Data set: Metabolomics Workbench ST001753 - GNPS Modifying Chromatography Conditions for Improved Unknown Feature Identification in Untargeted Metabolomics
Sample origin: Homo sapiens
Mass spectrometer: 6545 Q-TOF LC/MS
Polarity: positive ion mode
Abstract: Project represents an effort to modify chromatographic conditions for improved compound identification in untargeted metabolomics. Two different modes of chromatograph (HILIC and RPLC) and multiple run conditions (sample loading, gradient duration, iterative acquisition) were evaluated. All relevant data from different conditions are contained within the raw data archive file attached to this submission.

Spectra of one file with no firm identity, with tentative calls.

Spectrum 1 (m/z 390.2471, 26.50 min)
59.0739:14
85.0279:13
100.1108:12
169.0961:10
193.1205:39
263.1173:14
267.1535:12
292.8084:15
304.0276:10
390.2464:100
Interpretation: Low-mass fragments fit 85.0279 C4H5O2+.

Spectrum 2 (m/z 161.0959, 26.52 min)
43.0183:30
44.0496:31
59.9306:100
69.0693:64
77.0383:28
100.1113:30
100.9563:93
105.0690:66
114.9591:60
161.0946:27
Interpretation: Best ion formula, uncertain: C11H13O+. Much of the strong signal is not assigned to this ion.

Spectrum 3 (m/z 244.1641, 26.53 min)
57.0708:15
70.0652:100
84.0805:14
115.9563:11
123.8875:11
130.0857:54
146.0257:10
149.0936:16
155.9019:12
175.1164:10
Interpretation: Low-mass fragments fit 130.0857 C6H12NO2+, 84.0805 C5H10N+, 70.0652 C4H8N+. Often a marker: 70.0652 (proline immonium); isomers are possible.

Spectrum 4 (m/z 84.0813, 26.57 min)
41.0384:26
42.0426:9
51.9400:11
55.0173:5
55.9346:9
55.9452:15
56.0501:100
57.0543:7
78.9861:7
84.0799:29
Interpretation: Losses from the precursor: C2H4 to 56.0501. Low-mass fragments fit 41.0384 C3H5+.

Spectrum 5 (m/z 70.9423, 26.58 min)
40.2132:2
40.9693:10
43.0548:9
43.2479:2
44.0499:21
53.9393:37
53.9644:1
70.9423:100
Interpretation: Reads as inorganic or metal-containing ion. This scan alone may not settle the call. (p = 0.78)

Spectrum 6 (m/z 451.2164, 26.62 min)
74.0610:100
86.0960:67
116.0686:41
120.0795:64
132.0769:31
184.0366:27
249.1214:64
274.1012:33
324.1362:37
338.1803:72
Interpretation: Low-mass fragments fit 86.0960 C5H12N+. Often a marker: 86.0960 (leucine or isoleucine immonium); isomers are possible.

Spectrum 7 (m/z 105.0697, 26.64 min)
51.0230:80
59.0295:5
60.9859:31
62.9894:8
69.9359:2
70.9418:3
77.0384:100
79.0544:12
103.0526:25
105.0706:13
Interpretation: Best ion formula, uncertain: C8H9+. The call may need more than this one scan. (p = 0.73)

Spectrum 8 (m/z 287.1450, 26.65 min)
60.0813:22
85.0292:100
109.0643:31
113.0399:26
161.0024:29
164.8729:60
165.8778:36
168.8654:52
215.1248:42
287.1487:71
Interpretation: Low-mass fragments fit 109.0643 C7H9O+.

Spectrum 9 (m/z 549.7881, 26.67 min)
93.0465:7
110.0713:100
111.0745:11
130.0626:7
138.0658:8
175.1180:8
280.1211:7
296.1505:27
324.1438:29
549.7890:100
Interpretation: Low-mass fragments fit 138.0658 C6H8N3O+, 110.0713 C5H8N3+. Often a marker: 110.0713 (histidine immonium); isomers are possible.

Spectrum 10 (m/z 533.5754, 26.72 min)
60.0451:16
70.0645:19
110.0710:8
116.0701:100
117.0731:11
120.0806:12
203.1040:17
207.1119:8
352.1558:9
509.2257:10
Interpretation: Low-mass fragments fit 120.0806 C8H10N+, 116.0701 C5H10NO2+, 110.0710 C5H8N3+.

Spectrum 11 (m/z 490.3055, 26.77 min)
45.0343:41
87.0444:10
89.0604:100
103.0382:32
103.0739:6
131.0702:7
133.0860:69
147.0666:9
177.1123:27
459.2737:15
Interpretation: Low-mass fragments fit 147.0666 C7H7N4+, 133.0860 C6H13O3+, 131.0702 C6H11O3+. Often a marker: 133.0860 (polyethylene glycol unit); isomers are possible.

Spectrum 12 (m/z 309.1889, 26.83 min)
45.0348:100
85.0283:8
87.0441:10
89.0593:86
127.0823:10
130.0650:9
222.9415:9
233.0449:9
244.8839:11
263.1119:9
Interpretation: Low-mass fragments fit 89.0593 C4H9O2+, 87.0441 C4H7O2+, 85.0283 C4H5O2+. Often a marker: 89.0593 (polyethylene glycol unit); isomers are possible.

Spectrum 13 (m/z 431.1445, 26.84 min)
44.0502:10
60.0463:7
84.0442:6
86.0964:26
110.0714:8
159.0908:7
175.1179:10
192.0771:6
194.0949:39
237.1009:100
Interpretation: Low-mass fragments fit 110.0714 C5H8N3+, 86.0964 C5H12N+, 84.0442 C4H6NO+. Often a marker: 86.0964 (leucine or isoleucine immonium); isomers are possible.

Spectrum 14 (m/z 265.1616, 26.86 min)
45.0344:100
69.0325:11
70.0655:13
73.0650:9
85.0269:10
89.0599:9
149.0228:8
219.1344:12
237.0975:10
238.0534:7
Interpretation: Low-mass fragments fit 73.0650 C4H9O+.

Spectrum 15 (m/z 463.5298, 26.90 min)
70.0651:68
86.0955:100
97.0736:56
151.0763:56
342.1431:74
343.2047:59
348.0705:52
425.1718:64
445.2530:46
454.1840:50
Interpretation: Low-mass fragments fit 70.0651 C4H8N+. Often a marker: 70.0651 (proline immonium); isomers are possible.

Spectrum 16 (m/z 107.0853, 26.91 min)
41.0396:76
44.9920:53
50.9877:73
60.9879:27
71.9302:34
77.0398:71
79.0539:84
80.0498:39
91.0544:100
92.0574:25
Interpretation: Ion formula C8H11+; adduct and structure open. This scan alone may not settle the call.

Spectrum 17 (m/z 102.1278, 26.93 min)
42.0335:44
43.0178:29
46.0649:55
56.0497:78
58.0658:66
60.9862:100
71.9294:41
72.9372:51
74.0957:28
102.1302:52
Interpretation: Losses from the precursor: C2H4 to 74.0957, C4H8 to 46.0649. Low-mass fragments fit 46.0649 C2H8N+.

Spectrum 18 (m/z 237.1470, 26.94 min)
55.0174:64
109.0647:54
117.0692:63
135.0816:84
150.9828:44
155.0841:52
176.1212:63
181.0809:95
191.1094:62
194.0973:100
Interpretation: Low-mass fragments fit 109.0647 C7H9O+, 55.0174 C3H3O+.

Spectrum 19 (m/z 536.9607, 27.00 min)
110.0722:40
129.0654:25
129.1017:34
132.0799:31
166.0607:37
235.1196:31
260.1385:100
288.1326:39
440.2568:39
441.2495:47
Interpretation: Low-mass fragments fit 129.1017 C6H13N2O+, 129.0654 C5H9N2O2+.

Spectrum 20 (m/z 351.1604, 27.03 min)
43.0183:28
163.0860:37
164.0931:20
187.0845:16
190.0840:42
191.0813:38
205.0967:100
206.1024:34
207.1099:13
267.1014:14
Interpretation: Low-mass fragments fit 164.0931 C7H10N5+.

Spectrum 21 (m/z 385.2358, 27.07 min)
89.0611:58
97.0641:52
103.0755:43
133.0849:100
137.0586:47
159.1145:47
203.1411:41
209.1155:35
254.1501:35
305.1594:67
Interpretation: Low-mass fragments fit 103.0755 C5H11O2+.

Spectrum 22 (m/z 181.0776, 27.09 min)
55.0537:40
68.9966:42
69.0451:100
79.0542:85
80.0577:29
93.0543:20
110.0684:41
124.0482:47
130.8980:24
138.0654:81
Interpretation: Low-mass fragments fit 79.0542 C6H7+, 55.0537 C4H7+.

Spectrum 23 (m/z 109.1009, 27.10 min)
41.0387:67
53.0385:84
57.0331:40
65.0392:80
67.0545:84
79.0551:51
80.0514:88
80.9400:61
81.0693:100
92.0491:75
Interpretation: Best ion formula, uncertain: C8H13+. The call may need more than this one scan. (p = 0.79)

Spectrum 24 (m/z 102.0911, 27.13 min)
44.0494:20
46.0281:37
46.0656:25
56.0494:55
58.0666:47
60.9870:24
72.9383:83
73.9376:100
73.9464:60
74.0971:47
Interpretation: Best ion formula, uncertain: C5H12NO+. The call may need more than this one scan. Much of the strong signal is not assigned to this ion.

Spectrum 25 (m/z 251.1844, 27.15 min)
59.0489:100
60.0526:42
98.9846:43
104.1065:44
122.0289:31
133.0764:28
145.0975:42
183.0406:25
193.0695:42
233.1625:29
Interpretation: Low-mass fragments fit 104.1065 C5H14NO+, 59.0489 C3H7O+. Often a marker: 104.1065 (choline); isomers are possible.

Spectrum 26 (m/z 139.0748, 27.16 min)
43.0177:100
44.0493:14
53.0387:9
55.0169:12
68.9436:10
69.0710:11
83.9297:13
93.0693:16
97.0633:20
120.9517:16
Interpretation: Losses from the precursor: C2H2O to 97.0633, CH2O2 to 93.0693. Low-mass fragments fit 93.0693 C7H9+, 53.0387 C4H5+, 44.0493 C2H6N+, 43.0177 C2H3O+.

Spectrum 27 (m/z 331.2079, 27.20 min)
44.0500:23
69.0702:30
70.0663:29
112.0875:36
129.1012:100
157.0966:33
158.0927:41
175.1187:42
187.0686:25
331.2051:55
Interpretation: Low-mass fragments fit 69.0702 C5H9+.

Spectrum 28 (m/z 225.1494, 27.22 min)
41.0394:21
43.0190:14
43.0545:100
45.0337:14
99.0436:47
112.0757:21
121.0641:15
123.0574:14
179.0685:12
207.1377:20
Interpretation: Losses from the precursor: H2O to 207.1377. Low-mass fragments fit 99.0436 C5H7O2+, 45.0337 C2H5O+, 43.0545 C3H7+.

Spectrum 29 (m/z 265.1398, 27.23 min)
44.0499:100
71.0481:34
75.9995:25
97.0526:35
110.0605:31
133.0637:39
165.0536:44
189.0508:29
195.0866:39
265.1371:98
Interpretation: Low-mass fragments fit 44.0499 C2H6N+.

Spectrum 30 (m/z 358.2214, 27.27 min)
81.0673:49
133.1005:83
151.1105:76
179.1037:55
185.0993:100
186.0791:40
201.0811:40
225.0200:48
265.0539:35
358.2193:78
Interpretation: No confident match or formula.
